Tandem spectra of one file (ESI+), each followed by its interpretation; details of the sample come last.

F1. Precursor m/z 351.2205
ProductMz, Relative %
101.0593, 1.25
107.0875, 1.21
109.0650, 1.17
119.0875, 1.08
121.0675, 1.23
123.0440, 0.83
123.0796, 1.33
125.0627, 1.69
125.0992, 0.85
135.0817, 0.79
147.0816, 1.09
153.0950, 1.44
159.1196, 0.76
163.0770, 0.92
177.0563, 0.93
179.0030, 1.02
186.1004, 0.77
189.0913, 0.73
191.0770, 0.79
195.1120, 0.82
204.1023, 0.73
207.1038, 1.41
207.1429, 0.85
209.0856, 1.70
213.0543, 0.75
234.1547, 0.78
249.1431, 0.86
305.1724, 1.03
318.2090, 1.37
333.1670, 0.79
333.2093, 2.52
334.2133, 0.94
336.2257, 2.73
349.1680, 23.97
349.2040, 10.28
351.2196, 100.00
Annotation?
Tentative composition C20H31O5+. A better scan would help confirm this. Observed at 4.2 min.

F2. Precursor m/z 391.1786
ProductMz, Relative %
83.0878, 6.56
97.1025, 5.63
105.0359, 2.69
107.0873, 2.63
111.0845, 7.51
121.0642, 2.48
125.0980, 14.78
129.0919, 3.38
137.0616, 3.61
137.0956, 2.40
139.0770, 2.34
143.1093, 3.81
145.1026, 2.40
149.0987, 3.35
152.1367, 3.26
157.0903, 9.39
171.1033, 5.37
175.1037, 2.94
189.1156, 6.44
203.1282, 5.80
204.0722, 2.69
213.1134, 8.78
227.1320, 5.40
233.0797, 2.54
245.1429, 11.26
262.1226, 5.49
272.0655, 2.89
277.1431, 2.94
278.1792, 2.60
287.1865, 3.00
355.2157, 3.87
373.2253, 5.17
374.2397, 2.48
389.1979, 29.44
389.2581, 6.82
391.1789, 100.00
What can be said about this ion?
Small ions: 125.0980 C8H13O+, 107.0873 C8H11+, 97.1025 C7H13+. Observed at 4.4 min.

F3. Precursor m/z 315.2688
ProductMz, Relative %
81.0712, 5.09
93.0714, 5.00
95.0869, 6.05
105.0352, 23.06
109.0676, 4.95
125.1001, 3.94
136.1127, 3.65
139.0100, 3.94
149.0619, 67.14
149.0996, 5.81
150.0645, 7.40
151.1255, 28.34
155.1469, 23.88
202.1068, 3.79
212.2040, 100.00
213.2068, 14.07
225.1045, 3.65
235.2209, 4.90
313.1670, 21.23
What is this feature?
Composition C17H35N2O3+; not identified further. A better scan would help confirm this. Some main peaks are unassigned, so the spectrum may be mixed. Observed at 4.5 min.

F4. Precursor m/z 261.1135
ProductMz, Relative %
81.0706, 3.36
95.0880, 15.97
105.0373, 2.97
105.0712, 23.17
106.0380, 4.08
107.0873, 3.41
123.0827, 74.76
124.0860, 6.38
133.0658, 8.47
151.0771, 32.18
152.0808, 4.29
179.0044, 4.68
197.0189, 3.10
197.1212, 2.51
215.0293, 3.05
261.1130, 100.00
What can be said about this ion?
Composition C13H18NaO4+; not identified further. Another ion of the same compound would help confirm this. Observed at 4.6 min.

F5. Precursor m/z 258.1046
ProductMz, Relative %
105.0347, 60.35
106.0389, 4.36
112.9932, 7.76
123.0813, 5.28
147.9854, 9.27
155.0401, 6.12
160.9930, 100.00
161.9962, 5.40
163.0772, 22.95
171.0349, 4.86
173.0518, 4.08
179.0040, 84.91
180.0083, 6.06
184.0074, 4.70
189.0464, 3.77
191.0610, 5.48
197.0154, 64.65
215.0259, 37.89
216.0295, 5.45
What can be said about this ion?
Likely metal adduct ion. Confidence 0.55. Observed at 4.6 min.

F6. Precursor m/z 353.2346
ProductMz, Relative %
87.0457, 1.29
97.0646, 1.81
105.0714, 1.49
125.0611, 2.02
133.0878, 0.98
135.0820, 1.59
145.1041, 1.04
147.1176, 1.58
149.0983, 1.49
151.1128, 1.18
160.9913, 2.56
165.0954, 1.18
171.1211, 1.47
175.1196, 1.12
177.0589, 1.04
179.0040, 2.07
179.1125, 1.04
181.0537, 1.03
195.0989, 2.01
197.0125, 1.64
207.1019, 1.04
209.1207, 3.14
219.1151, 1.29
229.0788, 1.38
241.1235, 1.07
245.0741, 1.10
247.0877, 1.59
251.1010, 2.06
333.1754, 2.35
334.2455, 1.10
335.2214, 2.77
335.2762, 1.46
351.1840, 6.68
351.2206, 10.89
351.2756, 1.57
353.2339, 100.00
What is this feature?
Tentative composition C18H34NaO5+. A better scan would help confirm this. Observed at 4.7 min.

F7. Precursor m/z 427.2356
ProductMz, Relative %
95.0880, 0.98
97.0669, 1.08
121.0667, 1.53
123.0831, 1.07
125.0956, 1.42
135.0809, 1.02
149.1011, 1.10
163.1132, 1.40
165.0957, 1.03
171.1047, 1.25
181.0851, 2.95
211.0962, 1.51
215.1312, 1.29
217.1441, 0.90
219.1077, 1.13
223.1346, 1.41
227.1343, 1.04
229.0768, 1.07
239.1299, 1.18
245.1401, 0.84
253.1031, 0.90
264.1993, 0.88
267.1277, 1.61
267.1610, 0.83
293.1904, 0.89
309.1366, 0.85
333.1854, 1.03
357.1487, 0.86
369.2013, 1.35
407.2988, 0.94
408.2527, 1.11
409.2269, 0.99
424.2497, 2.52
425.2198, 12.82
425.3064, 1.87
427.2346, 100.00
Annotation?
Small ions: 97.0669 C6H9O+. Formula candidates: C23H31N4O4+ (score 0.33, explains 77%). Observed at 4.7 min.

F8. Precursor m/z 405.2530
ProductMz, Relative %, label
83.0877, 14.55, 
93.0725, 6.31, 
97.1032, 41.46, C7H13+
107.0864, 24.72, C8H11+
119.0894, 8.55, 
121.1039, 5.79, 
123.0436, 5.58, C7H7O2+
125.0978, 100.00, C8H13O+
126.1021, 9.33, 
135.0817, 5.58, C9H11O+
139.1119, 6.00, C9H15O+
143.1091, 6.52, 
153.0927, 27.69, C9H13O2+
157.0941, 6.46, 
171.1037, 66.94, C9H15O3+
172.1112, 10.11, 
179.1084, 6.73, C11H15O2+
189.1144, 24.40, C9H17O4+
193.0537, 5.21, 
203.1324, 6.67, 
207.1056, 7.92, 
215.1245, 5.94, 
217.1463, 50.73, C11H21O4+
227.1303, 51.07, C12H19O4+
228.1345, 11.63, 
229.0809, 7.56, 
241.1489, 6.26, 
245.1399, 48.75, C12H21O5+
259.1709, 5.84, C17H23O2+
291.1621, 5.63, C17H23O4+
369.1984, 9.02, 
369.2310, 11.52, C20H33O6+ (loss of 2 H2O)
387.2413, 26.68, C20H35O7+ (loss of H2O)
388.2448, 7.09, 
403.2156, 21.48, 
403.2521, 11.52, 
Which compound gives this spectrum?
Tentative composition C20H37O8+. Observed at 4.7 min.

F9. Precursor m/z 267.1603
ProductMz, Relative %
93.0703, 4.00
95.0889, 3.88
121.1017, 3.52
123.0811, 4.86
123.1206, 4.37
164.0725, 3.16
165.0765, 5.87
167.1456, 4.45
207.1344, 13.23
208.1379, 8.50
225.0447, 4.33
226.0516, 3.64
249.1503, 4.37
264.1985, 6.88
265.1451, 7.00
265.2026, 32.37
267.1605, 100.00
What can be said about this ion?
Tentative composition C15H23O4+. Observed at 4.7 min.

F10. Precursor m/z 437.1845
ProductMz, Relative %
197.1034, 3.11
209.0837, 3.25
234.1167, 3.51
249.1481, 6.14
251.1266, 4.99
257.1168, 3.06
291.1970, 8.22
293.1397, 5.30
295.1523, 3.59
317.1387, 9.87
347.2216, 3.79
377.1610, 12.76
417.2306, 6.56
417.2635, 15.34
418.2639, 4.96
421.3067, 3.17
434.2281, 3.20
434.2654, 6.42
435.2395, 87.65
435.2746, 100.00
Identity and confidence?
Tentative composition C20H30NaO9+. Some main peaks are unassigned, so the spectrum may be mixed. Observed at 4.7 min.

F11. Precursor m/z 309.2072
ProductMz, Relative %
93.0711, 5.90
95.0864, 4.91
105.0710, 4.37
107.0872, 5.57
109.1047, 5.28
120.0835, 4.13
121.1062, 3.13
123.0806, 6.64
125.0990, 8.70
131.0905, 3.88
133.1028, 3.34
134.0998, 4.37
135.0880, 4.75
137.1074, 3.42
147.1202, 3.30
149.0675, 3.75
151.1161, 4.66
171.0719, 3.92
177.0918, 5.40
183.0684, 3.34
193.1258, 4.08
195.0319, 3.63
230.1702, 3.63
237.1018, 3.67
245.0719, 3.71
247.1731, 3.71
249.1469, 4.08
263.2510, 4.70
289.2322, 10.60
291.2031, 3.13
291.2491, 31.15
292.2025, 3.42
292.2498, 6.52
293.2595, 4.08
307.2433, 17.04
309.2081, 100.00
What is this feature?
Small ions: 107.0872 C8H11+, 95.0864 C7H11+, 93.0711 C7H9+. Observed at 4.7 min.

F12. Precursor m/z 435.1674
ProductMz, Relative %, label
83.0874, 2.67, C6H11+
97.1027, 16.30, C7H13+
98.1062, 1.56, 
107.0872, 6.27, C8H11+
125.0975, 35.38, C8H13O+
126.1002, 4.30, 
135.0820, 4.20, C9H11O+
143.1085, 2.68, C8H15O2+
153.0935, 5.18, 
171.1039, 37.43, C9H15O3+
172.1059, 3.59, 
175.1138, 5.06, C12H15O+
189.1149, 14.33, 
190.1197, 1.63, 
227.1305, 51.12, C12H19O4+
228.1330, 6.02, 
235.1352, 9.78, C14H19O3+
245.1409, 47.68, C12H21O5+
246.1452, 6.63, 
317.1394, 3.86, 
377.1613, 8.91, 
397.2263, 6.14, 
398.2290, 1.85, 
415.2374, 5.94, 
416.2435, 1.56, 
417.2612, 1.82, 
433.2238, 6.99, 
433.2628, 5.11, 
435.1667, 100.00, C20H28NaO9+ (precursor)
Which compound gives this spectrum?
Tentative composition C20H28NaO9+. A better scan would help confirm this. Confidence 0.67. Observed at 4.8 min.

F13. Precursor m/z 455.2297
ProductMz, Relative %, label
97.1025, 1.30, C7H13+
125.0978, 5.47, C8H13O+
153.0945, 1.06, 
171.1044, 5.76, 
172.1079, 0.65, 
189.1152, 2.53, 
211.0963, 19.69, 
212.0997, 1.95, 
227.0610, 1.02, 
227.1311, 0.76, 
245.0723, 1.26, 
245.1406, 8.61, C12H21O5+
246.1465, 1.32, 
267.1236, 20.14, 
268.1270, 3.44, 
301.0992, 1.01, 
452.2772, 1.08, 
453.2868, 1.18, 
455.2297, 100.00, C21H36NaO9+ (precursor)
What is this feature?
Tentative composition C21H36NaO9+. Observed at 4.8 min.

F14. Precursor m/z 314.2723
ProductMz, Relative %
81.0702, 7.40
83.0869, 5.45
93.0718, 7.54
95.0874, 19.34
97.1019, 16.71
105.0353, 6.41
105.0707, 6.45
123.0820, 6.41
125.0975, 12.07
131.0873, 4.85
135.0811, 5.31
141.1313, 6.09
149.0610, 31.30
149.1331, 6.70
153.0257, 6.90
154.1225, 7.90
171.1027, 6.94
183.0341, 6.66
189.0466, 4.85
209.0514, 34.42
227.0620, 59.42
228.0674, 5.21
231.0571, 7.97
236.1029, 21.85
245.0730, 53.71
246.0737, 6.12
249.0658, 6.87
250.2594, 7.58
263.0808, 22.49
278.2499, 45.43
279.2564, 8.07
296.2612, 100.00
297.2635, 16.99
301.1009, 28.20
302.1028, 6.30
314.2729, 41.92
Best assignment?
Tentative composition C18H36NO3+. Observed at 4.8 min.

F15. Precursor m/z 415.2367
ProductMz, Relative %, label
79.0551, 4.91, C6H7+
81.0711, 3.34, 
83.0869, 14.77, C6H11+
93.0712, 3.75, 
97.1024, 57.37, C7H13+
98.1064, 4.39, 
107.0862, 21.35, C8H11+
111.0813, 3.16, 
117.0691, 3.52, 
125.0976, 100.00, C8H13O+
126.1004, 7.54, 
135.0814, 11.98, C9H11O+
143.1089, 5.19, 
153.0915, 11.42, C9H13O2+
171.1037, 50.15, C9H15O3+
172.1072, 4.89, 
189.1148, 12.65, 
227.1301, 34.77, C12H19O4+
228.1332, 7.78, 
245.1385, 3.54, 
261.1118, 4.73, 
397.2228, 4.39, C21H33O7+ (loss of H2O)
415.2362, 24.52, C21H35O8+ (precursor)
What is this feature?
Tentative composition C21H35O8+. Confidence 0.67. Observed at 4.9 min.

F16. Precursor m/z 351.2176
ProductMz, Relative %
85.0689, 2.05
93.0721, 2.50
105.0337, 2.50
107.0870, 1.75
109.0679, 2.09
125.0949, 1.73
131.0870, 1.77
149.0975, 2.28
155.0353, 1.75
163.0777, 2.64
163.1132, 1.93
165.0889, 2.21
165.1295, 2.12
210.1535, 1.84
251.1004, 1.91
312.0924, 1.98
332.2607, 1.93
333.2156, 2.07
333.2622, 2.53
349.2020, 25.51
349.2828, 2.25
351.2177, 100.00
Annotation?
Tentative composition C18H32NaO5+. A better scan would help confirm this. Observed at 4.9 min.

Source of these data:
Organism: Homo sapiens
Mass spectrometer: maXis
Study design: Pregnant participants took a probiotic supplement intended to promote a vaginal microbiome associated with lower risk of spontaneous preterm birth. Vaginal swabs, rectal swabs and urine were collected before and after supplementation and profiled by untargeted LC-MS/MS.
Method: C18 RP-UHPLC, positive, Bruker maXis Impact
Treatment: after probiotic supplement
Material: rectal swab
Clinical group: pregnant
Dataset: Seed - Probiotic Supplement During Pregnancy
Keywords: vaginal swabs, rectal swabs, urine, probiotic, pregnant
